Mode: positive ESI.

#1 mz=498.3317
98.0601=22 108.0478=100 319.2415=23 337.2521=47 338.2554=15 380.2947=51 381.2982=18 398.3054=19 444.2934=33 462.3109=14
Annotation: Mass differences fit 2 H2O to 462.3109. Elutes at 226 s.

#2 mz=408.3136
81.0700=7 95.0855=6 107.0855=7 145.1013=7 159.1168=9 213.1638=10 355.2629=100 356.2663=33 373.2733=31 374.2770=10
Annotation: Fragments: 373.2733 C24H37O3+, 355.2629 C24H35O2+. Tentatively 7alpha-hydroxy-3-oxo-5beta-cholan-24-oate, CC(CCC(=O)O)C1CCC2C3C(O)CC4CC(=O)CCC4(C)C3CCC12C or a related isomer (C24H38O4, [M+NH4]+). Class: Steroids and steroid derivatives. Elutes at 226 s.
Possible structures for C24H38O4 [M+NH4]+ (probability): Apocholic acid, CC(CCC(=O)O)C1CCC2=C3CCC4CC(O)CCC4(C)C3CC(O)C21C (30%); 7alpha-hydroxy-3-oxo-5beta-cholan-24-oate, CC(CCC(=O)O)C1CCC2C3C(O)CC4CC(=O)CCC4(C)C3CCC12C (12%); something else (58%)

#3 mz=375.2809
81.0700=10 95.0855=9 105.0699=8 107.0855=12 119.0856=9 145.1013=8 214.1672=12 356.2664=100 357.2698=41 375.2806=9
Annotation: Small ions: 145.1013 C11H13+, 119.0856 C9H11+, 107.0855 C8H11+, 105.0699 C8H9+, 95.0855 C7H11+, 81.0700 C6H9+. Elutes at 227 s.

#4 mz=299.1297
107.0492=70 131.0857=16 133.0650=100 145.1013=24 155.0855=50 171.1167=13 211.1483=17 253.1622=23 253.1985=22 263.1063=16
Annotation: Likely Enterolactone, O=C1OCC(Cc2cccc(O)c2)C1Cc1cccc(O)c1 (C18H18O4, [M+H]+). A better scan would help confirm this. Elutes at 227 s.
Possible structures for C18H18O4 [M+H]+ (probability): Enterolactone, O=C1OCC(Cc2cccc(O)c2)C1Cc1cccc(O)c1 (73%); something else (27%)

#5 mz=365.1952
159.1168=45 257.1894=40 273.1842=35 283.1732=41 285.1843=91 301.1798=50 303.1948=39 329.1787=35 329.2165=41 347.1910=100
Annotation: Mass differences fit CH2O2 + H2O to 301.1798. Fragment formulas: 301.1798 C19H25O3+, 285.1843 C19H25O2+, 257.1894 C18H25O+, 159.1168 C12H15+. Likely formula C20H28O6 ([M+H]+, ion C20H29O6+). Elutes at 228 s.

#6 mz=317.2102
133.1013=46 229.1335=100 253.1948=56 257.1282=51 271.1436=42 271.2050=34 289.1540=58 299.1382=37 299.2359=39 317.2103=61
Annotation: Mass differences fit CH2O2 to 271.2050, CH2O2 + H2O to 253.1948. Peaks explained: 271.2050 C19H27O+, 253.1948 C19H25+, 133.1013 C10H13+. Likely formula C20H28O3 ([M+H]+, ion C20H29O3+). Elutes at 225 s.

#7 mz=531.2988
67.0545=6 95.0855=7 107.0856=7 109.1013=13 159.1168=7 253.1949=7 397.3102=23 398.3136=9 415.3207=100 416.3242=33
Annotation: Fragment formulas: 159.1168 C12H15+, 109.1013 C8H13+, 107.0856 C8H11+, 95.0855 C7H11+. Likely formula C27H46O8S ([M+H]+, ion C27H47O8S+). Elutes at 227 s.

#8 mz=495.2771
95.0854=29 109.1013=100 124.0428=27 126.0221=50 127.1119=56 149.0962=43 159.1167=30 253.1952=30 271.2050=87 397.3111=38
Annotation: Small ions: 159.1167 C12H15+, 109.1013 C8H13+, 95.0854 C7H11+. Elutes at 227 s.

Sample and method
Sample origin: Mus musculus
Acquired on: Q-Exactive
Preparation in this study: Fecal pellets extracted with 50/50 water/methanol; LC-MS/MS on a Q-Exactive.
Medium: high-fat diet
Setting: In chamber
Time: collection 9
Dose: 4 weeks
Material: feces
Latitude and longitude as deposited: 32.84 N, 117.26 W
Treatment: intermittent hypoxia (IHH)
Genotype: LDLR knockout
Extract: 50/50 water/methanol
Cage: 10
Project: Mouse Fecal Metabolites
Repository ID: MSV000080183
